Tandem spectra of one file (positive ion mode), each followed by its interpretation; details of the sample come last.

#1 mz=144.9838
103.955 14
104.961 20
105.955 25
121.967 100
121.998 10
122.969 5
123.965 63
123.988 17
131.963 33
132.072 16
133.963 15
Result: Tentative composition C5H2N2NaS+. This spectrum alone may not be enough to confirm it. Much of the strong signal is not assigned to this ion. It comes off at 12.5 min.

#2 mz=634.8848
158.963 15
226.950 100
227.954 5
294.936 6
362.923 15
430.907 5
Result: Likely inorganic or metal-containing ion. It comes off at 11.5 min.

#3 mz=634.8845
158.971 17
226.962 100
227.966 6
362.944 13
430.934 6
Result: Likely inorganic or metal-containing ion. This scan alone may not settle the call. It comes off at 13.2 min.

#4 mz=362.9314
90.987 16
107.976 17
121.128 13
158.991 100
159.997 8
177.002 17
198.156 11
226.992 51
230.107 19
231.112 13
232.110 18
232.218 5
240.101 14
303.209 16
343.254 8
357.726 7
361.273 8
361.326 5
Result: Likely inorganic or metal-containing ion. This scan alone may not settle the call. It comes off at 12.9 min.

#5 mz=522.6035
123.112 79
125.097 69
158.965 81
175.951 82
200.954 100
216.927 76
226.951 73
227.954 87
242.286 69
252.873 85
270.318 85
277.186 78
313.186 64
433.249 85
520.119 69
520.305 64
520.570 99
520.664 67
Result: Tentative composition C36H76N+. This scan alone may not settle the call. It comes off at 12.2 min.

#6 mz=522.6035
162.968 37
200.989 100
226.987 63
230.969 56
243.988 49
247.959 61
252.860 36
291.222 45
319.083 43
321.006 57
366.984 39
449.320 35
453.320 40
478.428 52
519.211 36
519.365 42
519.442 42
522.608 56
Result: Tentative composition C36H76N+. This scan alone may not settle the call. It comes off at 12.8 min.

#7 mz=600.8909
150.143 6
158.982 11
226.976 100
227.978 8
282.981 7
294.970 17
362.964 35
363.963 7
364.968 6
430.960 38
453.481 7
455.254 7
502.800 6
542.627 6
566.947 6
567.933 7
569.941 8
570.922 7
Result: Likely inorganic or metal-containing ion. This scan alone may not settle the call. It comes off at 12.6 min.

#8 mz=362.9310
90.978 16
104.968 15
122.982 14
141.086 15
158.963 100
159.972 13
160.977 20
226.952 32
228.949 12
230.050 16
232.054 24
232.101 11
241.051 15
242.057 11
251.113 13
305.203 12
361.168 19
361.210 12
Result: Likely inorganic or metal-containing ion. This scan alone may not settle the call. It comes off at 11.8 min.

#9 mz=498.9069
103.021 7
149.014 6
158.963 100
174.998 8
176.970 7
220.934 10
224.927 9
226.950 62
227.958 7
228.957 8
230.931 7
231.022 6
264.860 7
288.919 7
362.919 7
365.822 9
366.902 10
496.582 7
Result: Likely inorganic or metal-containing ion. This scan alone may not settle the call. It comes off at 13.2 min.

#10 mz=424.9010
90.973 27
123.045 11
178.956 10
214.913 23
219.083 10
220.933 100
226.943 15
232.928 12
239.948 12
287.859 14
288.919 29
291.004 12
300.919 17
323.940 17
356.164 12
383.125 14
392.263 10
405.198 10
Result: Likely inorganic or metal-containing ion. This scan alone may not settle the call. It comes off at 13.2 min.

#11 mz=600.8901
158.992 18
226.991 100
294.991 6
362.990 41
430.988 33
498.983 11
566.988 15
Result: Likely inorganic or metal-containing ion. This scan alone may not settle the call. It comes off at 13.1 min.

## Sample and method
Species named by the depositors: Scleractinia
Acquired on: maXis
Preparation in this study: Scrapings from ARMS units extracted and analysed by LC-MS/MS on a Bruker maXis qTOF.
Sample metadata: material: ARMS unit scrapings; method: maXis qTOF LC-MS; setting: coral reef with pH gradient, Papua New Guinea
Project: Papua New Guinea pH gradient ARMS
Keywords: marine, coral, ARMS
